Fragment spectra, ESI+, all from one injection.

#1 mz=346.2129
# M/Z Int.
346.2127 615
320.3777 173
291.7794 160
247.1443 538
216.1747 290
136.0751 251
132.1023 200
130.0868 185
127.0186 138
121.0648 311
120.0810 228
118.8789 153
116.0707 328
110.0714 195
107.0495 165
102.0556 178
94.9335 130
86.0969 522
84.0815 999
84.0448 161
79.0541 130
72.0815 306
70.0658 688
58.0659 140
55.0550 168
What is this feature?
Best ion formula, uncertain: C19H28N3O3+. Another ion of the same compound would help confirm this. Elutes at 2.9 min.
Peak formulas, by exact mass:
346.2127 = C19H28N3O3+ (precursor)
247.1443 = C14H19N2O2+ (loss of C5H9NO)
216.1747 = C15H22N+
136.0751 = C8H10NO+
132.1023 = C6H14NO2+
130.0868 = C6H12NO2+
121.0648 = C8H9O+
120.0810 = C8H10N+
116.0707 = C5H10NO2+
110.0714 = C5H8N3+
107.0495 = C7H7O+
102.0556 = C4H8NO2+
86.0969 = C5H12N+
84.0815 = C5H10N+
84.0448 = C4H6NO+
79.0541 = C6H7+
72.0815 = C4H10N+
70.0658 = C4H8N+
58.0659 = C3H8N+
55.0550 = C4H7+

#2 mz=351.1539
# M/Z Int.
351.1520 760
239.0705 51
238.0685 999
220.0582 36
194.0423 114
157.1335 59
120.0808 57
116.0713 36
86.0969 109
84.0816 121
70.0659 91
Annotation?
Likely formula C15H24N2O6 ([M+Na]+, ion C15H24N2NaO6+). Class: Carboxylic acids and derivatives. Another ion of the same compound would help confirm this. Elutes at 2.9 min.
Peak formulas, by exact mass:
351.1520 = C15H24N2NaO6+ (precursor)
238.0685 = C9H13NNaO5+
194.0423 = C7H9NNaO4+
157.1335 = C8H17N2O+
120.0808 = C8H10N+
86.0969 = C5H12N+
84.0816 = C5H10N+
70.0659 = C4H8N+

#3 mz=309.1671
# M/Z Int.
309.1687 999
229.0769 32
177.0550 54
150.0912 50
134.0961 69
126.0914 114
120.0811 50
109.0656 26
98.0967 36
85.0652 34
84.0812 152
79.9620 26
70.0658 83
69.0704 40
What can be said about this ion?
By mass alone: 134.0961 C9H12N+, 126.0914 C7H12NO+, 120.0811 C8H10N+, 109.0656 C7H9O+, 98.0967 C6H12N+, 85.0652 C5H9O+, 84.0812 C5H10N+, 70.0658 C4H8N+, 69.0704 C5H9+. Formula: undetermined. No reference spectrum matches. Elutes at 2.9 min.

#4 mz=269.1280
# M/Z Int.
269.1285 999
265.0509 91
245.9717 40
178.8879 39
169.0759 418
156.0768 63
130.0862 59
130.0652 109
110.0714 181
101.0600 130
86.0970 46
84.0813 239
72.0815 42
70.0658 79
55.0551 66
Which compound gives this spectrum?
Best ion formula, uncertain: C16H17N2O2+. May be an in-source fragment. Elutes at 2.9 min.
Peak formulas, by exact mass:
269.1285 = C16H17N2O2+ (precursor)
169.0759 = C11H9N2+
130.0862 = C6H12NO2+
130.0652 = C9H8N+
101.0600 = C5H9O2+
84.0813 = C5H10N+
72.0815 = C4H10N+
70.0658 = C4H8N+
55.0551 = C4H7+

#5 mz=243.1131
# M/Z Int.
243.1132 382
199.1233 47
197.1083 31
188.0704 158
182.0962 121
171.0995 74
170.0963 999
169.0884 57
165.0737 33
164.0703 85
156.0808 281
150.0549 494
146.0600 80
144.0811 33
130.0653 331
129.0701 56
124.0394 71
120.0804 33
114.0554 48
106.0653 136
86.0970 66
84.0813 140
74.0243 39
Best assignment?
Best ion formula, uncertain: C14H15N2O2+. Elutes at 2.9 min.
Peak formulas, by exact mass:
243.1132 = C14H15N2O2+ (precursor)
199.1233 = C13H15N2+ (loss of CO2)
188.0704 = C11H10NO2+ (loss of C3H5N)
182.0962 = C13H12N+ (loss of CH3NO2)
170.0963 = C12H12N+ (loss of C2H3NO2)
164.0703 = C9H10NO2+ (loss of C5H5N)
156.0808 = C11H10N+ (loss of C3H5NO2)
150.0549 = C8H8NO2+ (loss of C6H7N)
146.0600 = C9H8NO+ (loss of C5H7NO)
130.0653 = C9H8N+
129.0701 = C10H9+
124.0394 = C6H6NO2+
114.0554 = C5H8NO2+
106.0653 = C7H8N+
84.0813 = C5H10N+
Ranked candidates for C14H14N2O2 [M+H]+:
C=CC1NC(C(=O)O)Cc2c1[nH]c1ccccc21 (in silico), p=0.13
something else, p=0.87

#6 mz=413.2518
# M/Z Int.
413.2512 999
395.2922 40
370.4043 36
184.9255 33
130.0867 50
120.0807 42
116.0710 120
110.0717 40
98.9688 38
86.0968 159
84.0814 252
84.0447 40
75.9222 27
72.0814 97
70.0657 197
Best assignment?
By mass alone: 130.0867 C6H12NO2+, 120.0807 C8H10N+, 116.0710 C5H10NO2+, 110.0717 C5H8N3+, 86.0968 C5H12N+, 84.0814 C5H10N+, 84.0447 C4H6NO+, 72.0814 C4H10N+, 70.0657 C4H8N+. Formula: undetermined. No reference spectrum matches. Elutes at 2.9 min.

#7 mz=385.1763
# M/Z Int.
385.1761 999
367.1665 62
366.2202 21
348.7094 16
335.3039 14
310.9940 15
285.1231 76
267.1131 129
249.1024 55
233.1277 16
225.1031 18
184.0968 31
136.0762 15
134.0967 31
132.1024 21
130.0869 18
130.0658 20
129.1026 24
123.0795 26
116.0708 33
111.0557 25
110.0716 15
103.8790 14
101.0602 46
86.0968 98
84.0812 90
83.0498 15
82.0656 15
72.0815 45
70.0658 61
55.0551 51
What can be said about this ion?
Mass differences fit H2O to 367.1665. Candidate ion formulas, none certain: C21H25N2O5+, score 0.60. Top candidate: [M+H]+ of C21H24N2O5. Under C21H25N2O5+: fragments: 367.1665 C21H23N2O4+, 285.1231 C16H17N2O3+, 267.1131 C16H15N2O2+, 249.1024 C16H13N2O+, 225.1031 C14H13N2O+, 184.0968 C9H14NO3+, 136.0762 C8H10NO+, 134.0967 C9H12N+, 132.1024 C6H14NO2+, 130.0869 C6H12NO2+, 130.0658 C9H8N+, 129.1026 C6H13N2O+, 116.0708 C5H10NO2+, 111.0557 C5H7N2O+, 101.0602 C5H9O2+, 86.0968 C5H12N+, 84.0812 C5H10N+, 83.0498 C5H7O+, 82.0656 C5H8N+, 72.0815 C4H10N+, 70.0658 C4H8N+, 55.0551 C4H7+. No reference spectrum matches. Elutes at 2.9 min.

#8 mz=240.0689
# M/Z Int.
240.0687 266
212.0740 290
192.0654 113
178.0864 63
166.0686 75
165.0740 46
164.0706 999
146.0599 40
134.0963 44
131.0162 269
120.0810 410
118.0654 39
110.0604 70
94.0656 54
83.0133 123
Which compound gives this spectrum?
Best ion formula, uncertain: C11H14NO3S+. Elutes at 3.0 min.
Peak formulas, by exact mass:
240.0687 = C11H14NO3S+ (precursor)
212.0740 = C10H14NO2S+ (loss of CO)
192.0654 = C10H10NO3+ (loss of CH4S)
178.0864 = C10H12NO2+ (loss of CH2OS)
166.0686 = C9H12NS+ (loss of C2H2O3)
164.0706 = C9H10NO2+ (loss of C2H4OS)
134.0963 = C9H12N+
131.0162 = C5H7O2S+
120.0810 = C8H10N+
110.0604 = C6H8NO+
94.0656 = C6H8N+
83.0133 = C4H3O2+
Ranked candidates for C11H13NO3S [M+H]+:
CSCCC1C(=O)OCc2ccc(C=O)n21, p=0.10
something else, p=0.90

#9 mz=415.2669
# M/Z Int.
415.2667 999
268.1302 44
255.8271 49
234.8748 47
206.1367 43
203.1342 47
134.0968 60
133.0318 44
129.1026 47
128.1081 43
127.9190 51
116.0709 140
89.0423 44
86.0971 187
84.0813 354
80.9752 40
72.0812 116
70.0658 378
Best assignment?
By mass alone: 134.0968 C9H12N+, 129.1026 C6H13N2O+, 116.0709 C5H10NO2+, 86.0971 C5H12N+, 84.0813 C5H10N+, 72.0812 C4H10N+, 70.0658 C4H8N+. Formula: undetermined. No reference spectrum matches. Elutes at 2.9 min.

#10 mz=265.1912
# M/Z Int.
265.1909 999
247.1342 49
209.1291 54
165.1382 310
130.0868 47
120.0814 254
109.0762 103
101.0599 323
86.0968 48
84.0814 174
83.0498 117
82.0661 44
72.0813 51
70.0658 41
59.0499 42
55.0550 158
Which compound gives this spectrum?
Composition C15H25N2O2+; not identified further. A better scan would help confirm this. Elutes at 2.9 min.
Peak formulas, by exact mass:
265.1909 = C15H25N2O2+ (precursor)
209.1291 = C11H17N2O2+ (loss of C4H8)
165.1382 = C10H17N2+
130.0868 = C6H12NO2+
120.0814 = C8H10N+
109.0762 = C6H9N2+
101.0599 = C5H9O2+
86.0968 = C5H12N+
84.0814 = C5H10N+
83.0498 = C5H7O+
82.0661 = C5H8N+
72.0813 = C4H10N+
70.0658 = C4H8N+
59.0499 = C3H7O+
55.0550 = C4H7+

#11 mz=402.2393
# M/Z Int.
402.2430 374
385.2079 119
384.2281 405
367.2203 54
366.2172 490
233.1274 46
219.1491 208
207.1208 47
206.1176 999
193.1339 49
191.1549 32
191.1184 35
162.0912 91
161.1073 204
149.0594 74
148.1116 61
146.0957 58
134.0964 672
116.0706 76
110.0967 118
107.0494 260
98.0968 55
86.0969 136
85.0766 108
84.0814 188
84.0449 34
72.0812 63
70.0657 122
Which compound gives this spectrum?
By mass alone: 161.1073 C10H13N2+, 134.0964 C9H12N+, 116.0706 C5H10NO2+, 110.0967 C7H12N+, 107.0494 C7H7O+, 98.0968 C6H12N+, 86.0969 C5H12N+, 85.0766 C4H9N2+, 84.0814 C5H10N+, 72.0812 C4H10N+, 70.0657 C4H8N+. Candidate ion formulas, none certain: C22H32N3O4+, score 0.34. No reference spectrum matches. Elutes at 2.9 min.

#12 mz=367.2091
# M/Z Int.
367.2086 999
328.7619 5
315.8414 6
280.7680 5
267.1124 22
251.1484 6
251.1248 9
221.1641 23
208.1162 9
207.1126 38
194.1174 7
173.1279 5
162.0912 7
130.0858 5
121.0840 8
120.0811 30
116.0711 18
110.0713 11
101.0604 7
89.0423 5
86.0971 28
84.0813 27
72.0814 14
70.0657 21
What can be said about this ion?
By mass alone: 120.0811 C8H10N+, 116.0711 C5H10NO2+, 110.0713 C5H8N3+, 101.0604 C5H9O2+, 86.0971 C5H12N+, 84.0813 C5H10N+, 72.0814 C4H10N+, 70.0657 C4H8N+. Formula: undetermined. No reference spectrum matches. Elutes at 2.9 min.

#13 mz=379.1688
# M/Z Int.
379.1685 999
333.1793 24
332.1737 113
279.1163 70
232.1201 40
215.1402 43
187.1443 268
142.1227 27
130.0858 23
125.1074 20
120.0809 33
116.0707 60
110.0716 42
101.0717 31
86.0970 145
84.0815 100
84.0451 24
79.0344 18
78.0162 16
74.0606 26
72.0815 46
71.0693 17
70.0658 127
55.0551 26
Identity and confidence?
By mass alone: 142.1227 C8H16NO+, 125.1074 C7H13N2+, 120.0809 C8H10N+, 116.0707 C5H10NO2+, 110.0716 C5H8N3+, 101.0717 C4H9N2O+, 86.0970 C5H12N+, 84.0815 C5H10N+, 84.0451 C4H6NO+, 74.0606 C3H8NO+, 72.0815 C4H10N+, 70.0658 C4H8N+. Candidate ion formulas, none certain: C19H27N2O4S+, score 0.15. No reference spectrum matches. Elutes at 2.9 min.

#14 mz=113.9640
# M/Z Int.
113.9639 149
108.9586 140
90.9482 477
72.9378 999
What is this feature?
Probably not a sample metabolite as such: iron adduct ion, FeC2H4NO+. Elutes at 2.9 min.

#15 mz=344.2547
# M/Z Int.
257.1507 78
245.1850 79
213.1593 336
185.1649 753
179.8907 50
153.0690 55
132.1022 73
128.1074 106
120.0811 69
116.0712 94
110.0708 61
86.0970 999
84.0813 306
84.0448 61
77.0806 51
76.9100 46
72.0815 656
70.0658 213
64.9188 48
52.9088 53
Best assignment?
[M+H]+ of C17H33N3O4; a weak lead is Val-Leu-Ile, CCC(C)C(NC(=O)C(CC(C)C)NC(=O)C(N)C(C)C)C(=O)O or something close to it. Elutes at 2.9 min.
Peak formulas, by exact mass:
257.1507 = C12H21N2O4+ (loss of C5H13N)
213.1593 = C11H21N2O2+
185.1649 = C10H21N2O+
132.1022 = C6H14NO2+
128.1074 = C7H14NO+
120.0811 = C8H10N+
116.0712 = C5H10NO2+
110.0708 = C5H8N3+
86.0970 = C5H12N+
84.0813 = C5H10N+
84.0448 = C4H6NO+
72.0815 = C4H10N+
70.0658 = C4H8N+
Ranked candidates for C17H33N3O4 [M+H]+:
Val-Ile-Ile, CCC(C)C(NC(=O)C(NC(=O)C(N)C(C)C)C(C)CC)C(=O)O, p=0.06
Val-Ile-Leu, CCC(C)C(NC(=O)C(N)C(C)C)C(=O)NC(CC(C)C)C(=O)O, p=0.04
Val-Leu-Ile, CCC(C)C(NC(=O)C(CC(C)C)NC(=O)C(N)C(C)C)C(=O)O, p=0.03
something else, p=0.87

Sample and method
Organism or sample type: Rattus norvegicus
Acquired on: Q Exactive
Study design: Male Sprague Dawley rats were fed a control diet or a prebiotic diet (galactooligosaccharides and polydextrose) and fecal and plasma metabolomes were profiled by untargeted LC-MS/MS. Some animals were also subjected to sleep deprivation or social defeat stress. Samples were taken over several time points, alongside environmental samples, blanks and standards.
Sample metadata: strain: Sprague Dawley; extract: methanol-water methanol-water (1:1); treatment: control diet; latitude and longitude as deposited: 42.06 N, 87.67 W; material: feces; method: C18 reverse phase, positive mode, Q Exactive; time: time point 1
Dataset: ONR Primary - Stool and Plasma
Repository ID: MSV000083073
